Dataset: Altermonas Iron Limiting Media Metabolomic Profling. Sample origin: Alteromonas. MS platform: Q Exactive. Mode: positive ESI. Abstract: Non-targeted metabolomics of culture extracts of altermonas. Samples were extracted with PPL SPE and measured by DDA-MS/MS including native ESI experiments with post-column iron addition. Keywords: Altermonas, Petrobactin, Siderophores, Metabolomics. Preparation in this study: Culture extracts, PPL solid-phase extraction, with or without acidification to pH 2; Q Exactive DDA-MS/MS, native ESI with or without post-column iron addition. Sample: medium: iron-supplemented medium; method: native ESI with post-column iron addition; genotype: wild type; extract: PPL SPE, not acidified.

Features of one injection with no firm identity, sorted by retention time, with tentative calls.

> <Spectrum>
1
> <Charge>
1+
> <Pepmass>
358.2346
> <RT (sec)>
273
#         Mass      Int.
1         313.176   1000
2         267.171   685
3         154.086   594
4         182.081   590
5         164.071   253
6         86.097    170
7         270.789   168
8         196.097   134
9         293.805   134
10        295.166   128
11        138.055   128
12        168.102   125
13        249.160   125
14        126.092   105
Tentative composition C17H32N3O5+. This scan alone may not settle the call. Estimated probability 0.63.
Annotated peaks: m/z 86.097 C5H12N+; m/z 126.092 C7H12NO+; m/z 138.055 C7H8NO2+; m/z 154.086 C8H12NO2+; m/z 164.071 C9H10NO2+; m/z 168.102 C9H14NO2+; m/z 182.081 C9H12NO3+; m/z 196.097 C10H14NO3+; m/z 249.160 C14H21N2O2+; m/z 267.171 C14H23N2O3+ loss of C3H9NO2; m/z 295.166 C15H23N2O4+ loss of C2H9NO; m/z 313.176 C15H25N2O5+ loss of C2H7N

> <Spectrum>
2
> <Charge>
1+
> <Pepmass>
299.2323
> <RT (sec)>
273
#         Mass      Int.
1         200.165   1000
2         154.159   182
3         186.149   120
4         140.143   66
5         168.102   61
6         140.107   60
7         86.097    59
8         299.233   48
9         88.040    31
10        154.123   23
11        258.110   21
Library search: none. Formula candidates: C16H31N2O3+ (96% of fragment height). If right, neutral C16H30N2O3, [M+H]+. Assuming C16H31N2O3+: main product ions: 200.165 C11H22NO2+, 186.149 C10H20NO2+, 168.102 C9H14NO2+, 154.159 C10H20N+, 140.143 C9H18N+, 140.107 C8H14NO+, 86.097 C5H12N+.

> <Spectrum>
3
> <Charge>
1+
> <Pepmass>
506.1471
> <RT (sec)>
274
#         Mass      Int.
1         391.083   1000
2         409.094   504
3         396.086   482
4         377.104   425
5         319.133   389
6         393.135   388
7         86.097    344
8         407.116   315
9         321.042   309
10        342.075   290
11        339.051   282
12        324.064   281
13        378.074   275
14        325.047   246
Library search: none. No confident formula. Mass differences fit C5H7NO3 to 377.104. Low-mass fragments fit 86.097 C5H12N+. Commonly read as 86.097 (leucine or isoleucine immonium), though other structures fit.

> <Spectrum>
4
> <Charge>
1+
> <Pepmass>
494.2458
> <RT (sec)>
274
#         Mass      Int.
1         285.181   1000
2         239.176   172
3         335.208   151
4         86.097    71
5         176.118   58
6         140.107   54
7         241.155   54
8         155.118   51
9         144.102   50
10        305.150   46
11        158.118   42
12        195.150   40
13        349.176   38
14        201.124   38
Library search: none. Formula candidates: C19H36N5O10+ (100% of fragment height). Low-mass fragments fit 155.118 C8H15N2O+, 144.102 C7H14NO2+, 140.107 C8H14NO+, 86.097 C5H12N+.

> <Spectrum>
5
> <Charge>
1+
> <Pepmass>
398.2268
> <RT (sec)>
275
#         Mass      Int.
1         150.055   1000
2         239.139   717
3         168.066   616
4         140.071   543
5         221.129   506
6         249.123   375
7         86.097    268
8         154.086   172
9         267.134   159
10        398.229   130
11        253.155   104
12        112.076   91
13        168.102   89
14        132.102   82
Tentative composition C19H32N3O6+. Estimated probability 0.78.
Annotated peaks: m/z 86.097 C5H12N+; m/z 112.076 C6H10NO+; m/z 132.102 C6H14NO2+; m/z 140.071 C7H10NO2+; m/z 150.055 C8H8NO2+; m/z 154.086 C8H12NO2+; m/z 168.066 C8H10NO3+; m/z 168.102 C9H14NO2+; m/z 221.129 C12H17N2O2+; m/z 239.139 C12H19N2O3+; m/z 249.123 C13H17N2O3+; m/z 253.155 C13H21N2O3+; m/z 267.134 C13H19N2O4+; m/z 398.229 C19H32N3O6+ (precursor)

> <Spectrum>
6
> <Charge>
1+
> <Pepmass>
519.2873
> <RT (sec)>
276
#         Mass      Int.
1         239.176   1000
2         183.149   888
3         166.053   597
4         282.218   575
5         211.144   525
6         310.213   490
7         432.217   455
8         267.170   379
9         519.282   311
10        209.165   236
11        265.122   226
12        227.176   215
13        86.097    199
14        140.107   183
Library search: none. No confident formula. Low-mass fragments fit 140.107 C8H14NO+, 86.097 C5H12N+. Commonly read as 86.097 (leucine or isoleucine immonium), though other structures fit.

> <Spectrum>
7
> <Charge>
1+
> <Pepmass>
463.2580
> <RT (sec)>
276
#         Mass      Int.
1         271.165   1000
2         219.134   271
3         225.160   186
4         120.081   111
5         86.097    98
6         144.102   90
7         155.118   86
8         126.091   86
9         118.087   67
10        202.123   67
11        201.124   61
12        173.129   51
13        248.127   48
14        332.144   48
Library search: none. No confident formula. Low-mass fragments fit 173.129 C8H17N2O2+, 155.118 C8H15N2O+, 144.102 C7H14NO2+, 126.091 C7H12NO+, 120.081 C8H10N+, 118.087 C5H12NO2+, 86.097 C5H12N+.

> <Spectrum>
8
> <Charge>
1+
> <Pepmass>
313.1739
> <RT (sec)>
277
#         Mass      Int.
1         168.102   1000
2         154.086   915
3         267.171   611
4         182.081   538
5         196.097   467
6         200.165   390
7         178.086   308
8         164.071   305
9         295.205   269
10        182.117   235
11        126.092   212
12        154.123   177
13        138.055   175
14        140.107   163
Tentative composition C13H26N2NaO5+. This ion alone may not settle the call. Estimated probability 0.89.
Annotated peaks: m/z 126.092 C7H12NO+; m/z 138.055 C7H8NO2+; m/z 140.107 C8H14NO+; m/z 154.086 C8H12NO2+; m/z 154.123 C9H16NO+; m/z 164.071 C9H10NO2+; m/z 168.102 C9H14NO2+; m/z 178.086 C10H12NO2+; m/z 182.117 C10H16NO2+; m/z 196.097 C10H14NO3+; m/z 200.165 C11H22NO2+
